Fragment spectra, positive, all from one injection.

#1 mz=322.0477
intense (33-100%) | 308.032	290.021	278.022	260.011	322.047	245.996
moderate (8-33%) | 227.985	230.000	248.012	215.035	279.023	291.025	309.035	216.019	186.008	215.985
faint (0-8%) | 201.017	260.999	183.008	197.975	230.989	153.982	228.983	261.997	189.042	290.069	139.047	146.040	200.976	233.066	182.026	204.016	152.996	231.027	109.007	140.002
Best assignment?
Precursor loses CH4O to 290.021. Formula candidates: C13H12N3O5S+ (score 0.17, explains 90%). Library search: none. Observed at 3.5 min.

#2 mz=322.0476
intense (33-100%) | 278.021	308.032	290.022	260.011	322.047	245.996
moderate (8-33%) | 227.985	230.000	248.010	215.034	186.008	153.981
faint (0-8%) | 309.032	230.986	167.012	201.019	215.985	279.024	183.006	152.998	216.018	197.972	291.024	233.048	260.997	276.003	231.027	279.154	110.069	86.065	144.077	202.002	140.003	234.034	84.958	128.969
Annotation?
Precursor loses CH4O to 290.022. Formula candidates: C15H13ClNO5+ (score 0.13, explains 94%). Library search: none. Observed at 4.6 min.

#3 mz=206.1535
intense (33-100%) | 105.069 [C8H9+]
moderate (8-33%) | 103.053 [C8H7+]	106.075	79.053 [C6H7+]
faint (0-8%) | 77.037 [C6H5+]	90.036 [C6H4N+]	67.009	107.081	100.932	136.102	182.060	119.017	176.983	109.085	102.047	110.023	169.129	98.051	131.082	122.094	159.014	149.014	189.064	166.977	86.954	197.040	122.071	145.066	113.963	138.967	154.947	162.933	116.957	148.028	104.053	114.080
Best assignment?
Composition C13H20NO+; not identified further. This scan alone may not settle the call. Estimated probability 0.98. Observed at 4.6 min.

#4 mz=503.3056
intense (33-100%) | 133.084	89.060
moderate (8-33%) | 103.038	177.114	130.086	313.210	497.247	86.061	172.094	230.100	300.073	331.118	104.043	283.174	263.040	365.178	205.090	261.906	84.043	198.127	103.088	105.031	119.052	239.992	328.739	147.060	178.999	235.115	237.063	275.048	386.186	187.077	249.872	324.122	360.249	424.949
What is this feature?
Composition C22H47O12+; not identified further. This scan alone may not settle the call. Some main peaks are unassigned, so the spectrum may be mixed. Observed at 3.3 min.

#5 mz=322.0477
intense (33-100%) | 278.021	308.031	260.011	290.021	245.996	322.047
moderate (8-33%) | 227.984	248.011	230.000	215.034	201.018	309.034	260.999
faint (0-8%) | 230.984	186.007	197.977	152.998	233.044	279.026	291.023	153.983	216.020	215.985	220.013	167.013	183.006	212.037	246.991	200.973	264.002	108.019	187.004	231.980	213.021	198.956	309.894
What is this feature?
Precursor loses CH4O to 290.021. Formula candidates: C13H12N3O5S+ (score 0.18, explains 94%). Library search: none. Observed at 3.0 min.

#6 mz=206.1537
intense (33-100%) | 105.069 [C8H9+]
moderate (8-33%) | 106.073	103.053 [C8H7+]	100.991
faint (0-8%) | 183.075	162.158	87.045	80.055	104.027	139.048	118.946	145.018	141.978	161.015	55.918	125.969	131.966	82.978	176.133	105.135	166.087	154.085	135.002	155.068	187.028	104.058	101.060	187.088	79.053	118.061	189.046	190.047	125.042	147.012	164.008	110.972
Annotation?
Composition C13H20NO+; not identified further. This scan alone may not settle the call. Estimated probability 0.98. Observed at 3.0 min.

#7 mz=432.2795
intense (33-100%) | 133.085 [C6H13O3+]	89.059 [C4H9O2+]
moderate (8-33%) | 415.251 [C18H39O10+ (NH3 lost)]	172.096 [C8H14NO3+]	86.004	87.044 [C4H7O2+]	311.161	234.064	177.111 [C8H17O4+]	221.135 [C17H17+]	153.973	170.873	103.037	241.139	96.079 [C6H10N+]	227.008	160.005	129.102	156.072	186.078 [C8H12NO4+]	208.144	159.829	169.054	212.086	155.014	181.109 [C7H17O5+]	185.073	188.922	212.106 [C14H14NO+]	131.070 [C6H11O3+]	244.092	330.027	121.040	184.989	204.931	250.079
Identity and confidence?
Composition C18H42NO10+; not identified further. This scan alone may not settle the call. Estimated probability 0.91. Observed at 3.1 min.

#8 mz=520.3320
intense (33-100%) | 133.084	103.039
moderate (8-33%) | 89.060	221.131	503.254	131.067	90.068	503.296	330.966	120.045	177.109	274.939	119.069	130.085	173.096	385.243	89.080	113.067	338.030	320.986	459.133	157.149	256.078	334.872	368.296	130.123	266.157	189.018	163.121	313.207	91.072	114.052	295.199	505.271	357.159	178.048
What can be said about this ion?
Best ion formula, uncertain: C22H50NO12+. Observed at 3.3 min.

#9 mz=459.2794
intense (33-100%) | 133.084 [C6H13O3+ (*CCOCCOCCO)]	89.059 [C4H9O2+ (*CCOCCO)]
moderate (8-33%) | 177.114 [C8H17O4+ (*CCOCCOCCOCCO)]	103.038 [C4H7O3+]	272.147	273.156	117.093 [C6H13O2+]	131.068 [C6H11O3+]	113.061 [C6H9O2+]	186.113	133.114	172.098	147.077	198.091	110.071	176.059	90.060	200.166	342.168	119.081	232.149	230.142	81.039	99.085	134.089	175.940	248.942	87.043 [C4H7O2+]	234.128	352.956	457.350	435.769	191.004 [C2H7O10+]	194.943	198.124	360.249
Annotation?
Likely decaethylene glycol, OCCOCCOCCOCCOCCOCCOCCOCCOCCOCCO (C20H42O11, [M+H]+). Estimated probability 0.83. Observed at 3.2 min.
Possible structures for C20H42O11 [M+H]+ (probability): decaethylene glycol, OCCOCCOCCOCCOCCOCCOCCOCCOCCOCCO 83% | not listed 17%

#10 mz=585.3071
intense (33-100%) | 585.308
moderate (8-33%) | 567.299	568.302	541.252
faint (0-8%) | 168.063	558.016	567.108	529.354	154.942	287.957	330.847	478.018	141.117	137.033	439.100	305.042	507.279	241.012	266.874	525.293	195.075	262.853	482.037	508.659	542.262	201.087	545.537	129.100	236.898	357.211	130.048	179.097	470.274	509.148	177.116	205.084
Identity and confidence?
Precursor loses H2O to 567.299. Formula candidates: C34H41N4O5+ (score 0.15, explains 57%). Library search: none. Observed at 3.3 min.

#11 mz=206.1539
intense (33-100%) | 105.069 [C8H9+]	103.054 [C8H7+]
moderate (8-33%) | 106.074	147.090
faint (0-8%) | 79.055 [C6H7+]	101.058	117.067	172.044	150.986	135.993	129.069 [C10H9+ (C3H11NO lost)]	102.045	162.099	99.101	119.000	132.906	104.057	121.078	132.968	162.966	176.096	179.081	87.045	114.943	122.044	130.080	133.012	192.988	86.002	104.943	186.933	128.870	131.034	123.010	130.954	132.023
Best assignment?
Best ion formula, uncertain: C13H20NO+. Estimated probability 0.83. Observed at 3.5 min.

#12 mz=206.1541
intense (33-100%) | 105.069 [C8H9+]
moderate (8-33%) | 103.054 [C8H7+]	106.073
faint (0-8%) | 79.052	104.055	84.958	87.043	86.061 [C4H8NO+]	103.072	107.074	138.103	124.031	157.050	95.047	104.988	101.060	45.964	118.087	101.014	122.087	89.915	124.989	145.011	182.975	126.990	77.041	206.156 [precursor]	101.949	144.041	188.008	112.991	51.978	168.922	198.945	204.115	95.947
Which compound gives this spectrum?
Composition C13H20NO+; not identified further. This scan alone may not settle the call. Estimated probability 0.98. Observed at 4.0 min.

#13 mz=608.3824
intense (33-100%) | 133.085 [C6H13O3+ (*CCOCCOCCO)]	177.109	89.061 [C4H9O2+ (*CCOCCO)]	591.357 [C26H55O14+ (NH3 lost)]
moderate (8-33%) | 221.137 [C10H21O5+ (*CCOCCOCCOCCOCCO)]	134.093	608.380 [precursor]	178.116	397.236	431.518	135.120	389.105	441.682	181.093	194.091	446.537	561.522	106.062	134.910	226.042	438.296	135.095	244.089	307.696	309.189	151.096 [C6H15O4+ (*OCCOCCOCCO)]	309.142	301.097	89.031	315.158 [C19H23O4+]	601.240	113.067	298.100	327.084	431.081	448.244 [C17H38NO12+]
Identity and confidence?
Likely HO-PEG13-OH, OCCOCCOCCOCCOCCOCCOCCOCCOCCOCCOCCOCCOCCO (C26H54O14, [M+NH4]+). Class: Organooxygen compounds. Estimated probability 0.85. Observed at 3.5 min.
Possible structures for C26H54O14 [M+NH4]+ (probability): HO-PEG13-OH, OCCOCCOCCOCCOCCOCCOCCOCCOCCOCCOCCOCCOCCO 85% | not listed 15%

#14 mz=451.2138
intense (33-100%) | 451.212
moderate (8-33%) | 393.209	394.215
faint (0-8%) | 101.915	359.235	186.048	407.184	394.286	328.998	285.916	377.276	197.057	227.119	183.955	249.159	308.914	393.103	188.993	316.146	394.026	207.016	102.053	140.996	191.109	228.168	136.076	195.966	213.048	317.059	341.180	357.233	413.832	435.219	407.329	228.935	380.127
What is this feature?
Low-mass fragments fit 102.053 C4H8NO2+. No confident formula. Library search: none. Observed at 3.1 min.

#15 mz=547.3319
intense (33-100%) | 133.085 [C6H13O3+ (*CCOCCOCCO)]	89.060 [C4H9O2+ (*CCOCCO)]	103.038 [C4H7O3+]
moderate (8-33%) | 115.961	177.114	172.098	129.098	175.092	147.073	179.127 [C8H19O4+ (*CCOCCOCCOCCO)]	133.127	410.000	450.503	90.064	117.091 [C6H13O2+]	342.272	489.760	476.151	119.043	251.156	264.150	131.067	84.077	87.040	135.120	458.942	207.116 [C16H15+]	257.170	493.994	121.089	137.882	208.107	292.974	305.174	306.986	529.198
What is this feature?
Likely dodecaethylene glycol, OCCOCCOCCOCCOCCOCCOCCOCCOCCOCCOCCOCCO (C24H50O13, [M+H]+). Class: Organooxygen compounds. Estimated probability 0.83. Observed at 3.4 min.
Possible structures for C24H50O13 [M+H]+ (probability): dodecaethylene glycol, OCCOCCOCCOCCOCCOCCOCCOCCOCCOCCOCCOCCO 83% | OCCOCCOCCOCCOCCOCCCCOCCOCCOCCOCCOCCOO 6% | COC(COCCOCCOCCOCCOCCOCCOCCOCCOCCOCCO)OC 3% | not listed 8%

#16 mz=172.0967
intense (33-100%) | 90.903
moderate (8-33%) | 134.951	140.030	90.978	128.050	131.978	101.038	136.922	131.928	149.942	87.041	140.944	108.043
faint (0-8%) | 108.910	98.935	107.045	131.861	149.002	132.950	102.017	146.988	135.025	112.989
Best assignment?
Best ion formula, uncertain: C8H14NO3+. This ion alone may not settle the call. Some main peaks are unassigned, so the spectrum may be mixed. Observed at 4.9 min.

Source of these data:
Source given for the study: environmental samples
Acquired on: maXis
Preparation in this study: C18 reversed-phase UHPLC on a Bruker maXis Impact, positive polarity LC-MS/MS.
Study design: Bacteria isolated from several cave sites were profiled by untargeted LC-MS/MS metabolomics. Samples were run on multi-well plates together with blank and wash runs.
Material: bacterial isolate
Setting: cave
Study: Cave Bacteria Metabolic Profiling
Tags: Cave Bacteria
